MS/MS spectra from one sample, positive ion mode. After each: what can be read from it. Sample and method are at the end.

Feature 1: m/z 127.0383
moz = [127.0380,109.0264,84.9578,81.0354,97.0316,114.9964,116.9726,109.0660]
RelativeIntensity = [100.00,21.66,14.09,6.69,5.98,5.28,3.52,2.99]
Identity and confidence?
Best ion formula, uncertain: C6H7O3+. This scan alone may not settle the call. Eluted at 0.9 min.

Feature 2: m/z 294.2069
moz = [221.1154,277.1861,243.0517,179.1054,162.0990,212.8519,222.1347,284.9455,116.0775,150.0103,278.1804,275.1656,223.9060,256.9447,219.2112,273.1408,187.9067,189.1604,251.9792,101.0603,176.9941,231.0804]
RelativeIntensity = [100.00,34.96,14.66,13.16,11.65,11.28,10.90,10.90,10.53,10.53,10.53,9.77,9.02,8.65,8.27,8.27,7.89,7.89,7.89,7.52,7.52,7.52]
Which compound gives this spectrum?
Best ion formula, uncertain: C17H28NO3+. Eluted at 0.9 min.

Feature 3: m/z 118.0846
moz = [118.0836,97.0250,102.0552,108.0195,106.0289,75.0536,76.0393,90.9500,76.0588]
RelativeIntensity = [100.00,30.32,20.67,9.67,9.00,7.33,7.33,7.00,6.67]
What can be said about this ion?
Small ions: 102.0552 C4H8NO2+, 76.0393 C2H6NO2+, 75.0536 C2H7N2O+. Eluted at 1.0 min.

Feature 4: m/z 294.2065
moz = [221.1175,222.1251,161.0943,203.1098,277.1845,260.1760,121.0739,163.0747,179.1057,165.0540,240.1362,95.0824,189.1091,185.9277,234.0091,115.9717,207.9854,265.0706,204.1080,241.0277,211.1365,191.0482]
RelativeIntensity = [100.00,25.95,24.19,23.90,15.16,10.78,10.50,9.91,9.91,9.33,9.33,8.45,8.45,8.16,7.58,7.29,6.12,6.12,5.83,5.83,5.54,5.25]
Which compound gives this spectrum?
C17H28NO3+; most likely C17H27NO3 as [M+H]+. No structure assigned. Eluted at 1.1 min.
Annotated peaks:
  161.0943: C11H13O+ (C6H15NO2 lost)
  163.0747: C10H11O2+ (C7H17NO lost)
  165.0540: C9H9O3+ (C8H19N lost)
  179.1057: C11H15O2+ (C6H13NO lost)
  221.1175: C13H17O3+ (C4H11N lost)

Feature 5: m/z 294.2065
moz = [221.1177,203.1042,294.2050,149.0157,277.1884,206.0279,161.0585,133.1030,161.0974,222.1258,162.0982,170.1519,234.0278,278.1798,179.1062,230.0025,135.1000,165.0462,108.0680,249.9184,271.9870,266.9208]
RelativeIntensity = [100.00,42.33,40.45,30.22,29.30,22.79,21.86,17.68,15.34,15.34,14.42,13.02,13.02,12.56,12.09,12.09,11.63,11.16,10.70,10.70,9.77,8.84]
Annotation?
C17H28NO3+; most likely C17H27NO3 as [M+H]+. No structure assigned. Eluted at 1.1 min.

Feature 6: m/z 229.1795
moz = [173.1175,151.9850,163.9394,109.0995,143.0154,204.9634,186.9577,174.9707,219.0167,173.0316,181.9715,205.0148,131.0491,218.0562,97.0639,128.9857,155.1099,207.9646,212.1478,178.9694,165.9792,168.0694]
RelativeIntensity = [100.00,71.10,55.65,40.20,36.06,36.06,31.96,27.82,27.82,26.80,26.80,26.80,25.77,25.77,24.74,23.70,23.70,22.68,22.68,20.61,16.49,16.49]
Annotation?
Best ion formula, uncertain: C13H25O3+. Eluted at 1.2 min.

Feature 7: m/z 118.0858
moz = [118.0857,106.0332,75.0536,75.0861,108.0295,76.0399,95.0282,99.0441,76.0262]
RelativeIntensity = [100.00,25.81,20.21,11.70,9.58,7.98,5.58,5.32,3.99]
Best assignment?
Mass differences fit C3H6 to 76.0399. Small ions: 76.0399 C2H6NO2+. Eluted at 1.3 min.

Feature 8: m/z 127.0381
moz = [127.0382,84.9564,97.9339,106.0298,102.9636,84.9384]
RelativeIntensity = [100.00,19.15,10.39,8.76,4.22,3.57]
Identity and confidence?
Best ion formula, uncertain: C6H7O3+. This scan alone may not settle the call. Eluted at 1.3 min.

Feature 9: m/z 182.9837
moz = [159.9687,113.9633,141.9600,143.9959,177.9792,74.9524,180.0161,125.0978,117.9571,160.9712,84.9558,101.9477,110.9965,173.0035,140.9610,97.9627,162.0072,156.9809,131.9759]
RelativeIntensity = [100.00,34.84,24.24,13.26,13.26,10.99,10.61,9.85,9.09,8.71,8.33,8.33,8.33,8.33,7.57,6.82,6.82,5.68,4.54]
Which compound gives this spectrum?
Likely inorganic or metal-containing ion. Eluted at 1.4 min.

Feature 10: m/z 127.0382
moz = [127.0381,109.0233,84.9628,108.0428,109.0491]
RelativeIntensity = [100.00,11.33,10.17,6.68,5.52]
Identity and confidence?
Best ion formula, uncertain: C6H7O3+. This scan alone may not settle the call. Eluted at 1.4 min.

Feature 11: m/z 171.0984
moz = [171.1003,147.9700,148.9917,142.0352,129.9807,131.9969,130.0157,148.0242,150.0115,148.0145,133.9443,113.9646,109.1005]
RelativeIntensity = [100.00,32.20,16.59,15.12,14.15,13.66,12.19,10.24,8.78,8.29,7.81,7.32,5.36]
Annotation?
The ion is C7H16NaO3+. Another ion of the same compound would help confirm this. Eluted at 1.5 min.

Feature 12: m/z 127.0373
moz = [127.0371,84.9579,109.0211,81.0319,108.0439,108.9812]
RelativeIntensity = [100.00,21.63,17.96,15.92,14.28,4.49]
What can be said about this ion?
Likely inorganic or metal-containing ion. This scan alone may not settle the call. Eluted at 1.7 min.

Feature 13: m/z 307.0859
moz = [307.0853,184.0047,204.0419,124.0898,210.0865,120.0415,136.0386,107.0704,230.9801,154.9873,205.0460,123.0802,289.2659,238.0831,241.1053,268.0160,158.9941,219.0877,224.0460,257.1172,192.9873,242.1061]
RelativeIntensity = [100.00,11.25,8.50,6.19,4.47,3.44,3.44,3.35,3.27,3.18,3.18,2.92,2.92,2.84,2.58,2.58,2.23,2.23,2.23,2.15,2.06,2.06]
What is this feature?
C13H15N4O3S+; most likely C13H14N4O3S as [M+H]+. No structure assigned. Eluted at 1.8 min.
Annotated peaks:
  123.0802: C8H11O+ (C5H4N4O2S lost)
  136.0386: C7H6NO2+ (C6H9N3OS lost)
  184.0047: C7H6NO3S+ (C6H9N3 lost)
  204.0419: C6H10N3O3S+ (C7H5N lost)
  210.0865: C9H12N3O3+ (C4H3NS lost)
  219.0877: C10H11N4O2+ (C3H4OS lost)
  307.0853: C13H15N4O3S+ precursor
Candidates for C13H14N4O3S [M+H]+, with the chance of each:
  C=Nc1ccc(S(=O)(=O)Nc2nc(C)cc(C)n2)cc1O (in silico): 0.11
  formylsulfamethin, Cc1cc(NS(=O)(=O)c2ccc(NC=O)cc2)nc(C)n1: 0.09
  Cc1cc(C)nc(NS(=O)(=O)c2ccc(NC=O)cc2)n1: 0.06
  C=Nc1ccc(S(=O)(=O)Nc2nc(C)cc(C)n2)c(O)c1 (in silico): 0.03
  something else: 0.71

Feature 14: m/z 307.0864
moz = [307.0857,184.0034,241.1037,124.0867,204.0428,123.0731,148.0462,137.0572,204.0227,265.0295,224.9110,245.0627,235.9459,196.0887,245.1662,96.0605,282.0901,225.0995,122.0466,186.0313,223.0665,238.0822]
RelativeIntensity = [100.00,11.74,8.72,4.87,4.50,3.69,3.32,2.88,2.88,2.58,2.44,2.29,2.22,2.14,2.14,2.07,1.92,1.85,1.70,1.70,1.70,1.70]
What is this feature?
Best ion formula, uncertain: C13H15N4O3S+. Eluted at 1.8 min.

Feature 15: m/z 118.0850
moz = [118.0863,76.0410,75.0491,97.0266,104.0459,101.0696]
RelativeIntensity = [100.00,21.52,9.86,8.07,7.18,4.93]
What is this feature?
Best ion formula, uncertain: C5H12NO2+. This scan alone may not settle the call. Eluted at 1.9 min.

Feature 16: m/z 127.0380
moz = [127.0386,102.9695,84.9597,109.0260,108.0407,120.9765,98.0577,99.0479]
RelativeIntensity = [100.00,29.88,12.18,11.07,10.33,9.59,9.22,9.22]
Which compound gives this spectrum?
Best ion formula, uncertain: C6H7O3+. This scan alone may not settle the call. Eluted at 1.9 min.

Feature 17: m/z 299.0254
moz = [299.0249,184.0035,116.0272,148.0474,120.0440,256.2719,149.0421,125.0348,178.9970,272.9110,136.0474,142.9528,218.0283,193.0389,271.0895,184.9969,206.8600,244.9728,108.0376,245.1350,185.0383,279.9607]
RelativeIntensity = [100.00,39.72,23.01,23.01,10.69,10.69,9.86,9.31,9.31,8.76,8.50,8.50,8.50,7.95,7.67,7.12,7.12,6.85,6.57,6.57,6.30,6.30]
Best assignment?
The ion is C10H11N4O3S2+. This scan alone may not settle the call. Eluted at 2.1 min.

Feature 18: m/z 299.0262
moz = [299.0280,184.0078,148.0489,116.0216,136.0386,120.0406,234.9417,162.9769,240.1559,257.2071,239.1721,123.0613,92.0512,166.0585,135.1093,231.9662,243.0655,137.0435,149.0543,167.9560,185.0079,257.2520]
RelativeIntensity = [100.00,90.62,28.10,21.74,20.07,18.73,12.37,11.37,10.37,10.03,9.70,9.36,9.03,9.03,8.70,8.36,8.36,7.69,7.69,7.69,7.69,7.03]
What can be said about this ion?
C10H11N4O3S2+; most likely C10H10N4O3S2 as [M+H]+. No structure assigned. Eluted at 2.1 min.

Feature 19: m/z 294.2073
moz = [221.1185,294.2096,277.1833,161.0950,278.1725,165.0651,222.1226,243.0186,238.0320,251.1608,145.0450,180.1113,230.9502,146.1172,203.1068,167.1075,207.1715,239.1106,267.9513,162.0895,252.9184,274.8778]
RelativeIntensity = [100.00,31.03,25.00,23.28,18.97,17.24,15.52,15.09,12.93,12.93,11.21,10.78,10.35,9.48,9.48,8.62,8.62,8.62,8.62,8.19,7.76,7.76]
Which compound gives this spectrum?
C17H28NO3+; most likely C17H27NO3 as [M+H]+. No structure assigned. Eluted at 2.3 min.
Annotated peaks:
  146.1172: C7H16NO2+ (C10H12O lost)
  161.0950: C11H13O+ (C6H15NO2 lost)
  162.0895: C10H12NO+ (C7H16O2 lost)
  167.1075: C10H15O2+ (C7H13NO lost)
  221.1185: C13H17O3+ (C4H11N lost)
  278.1725: C16H24NO3+ (CH4 lost)

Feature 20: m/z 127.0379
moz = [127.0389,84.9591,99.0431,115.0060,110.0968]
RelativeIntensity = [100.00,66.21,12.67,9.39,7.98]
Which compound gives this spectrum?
Best ion formula, uncertain: C6H7O3+. This scan alone may not settle the call. Eluted at 2.5 min.

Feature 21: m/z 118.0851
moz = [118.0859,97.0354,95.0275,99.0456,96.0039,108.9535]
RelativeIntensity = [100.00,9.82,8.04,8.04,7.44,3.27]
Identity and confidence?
Best ion formula, uncertain: C5H12NO2+. This scan alone may not settle the call. Eluted at 2.9 min.

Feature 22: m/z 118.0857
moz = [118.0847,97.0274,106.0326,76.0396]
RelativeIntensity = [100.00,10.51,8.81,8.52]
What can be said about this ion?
Best ion formula, uncertain: C5H12NO2+. Eluted at 3.0 min.

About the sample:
Organism: Homo sapiens
Mass spectrometer: maXis
This injection: clinical group: cystic fibrosis; method: Bruker maXis Impact II, C18 reversed-phase LC-MS/MS; extract: ethyl acetate and methanol; material: sputum
Data set: Longitudinal CF Sputum Samples
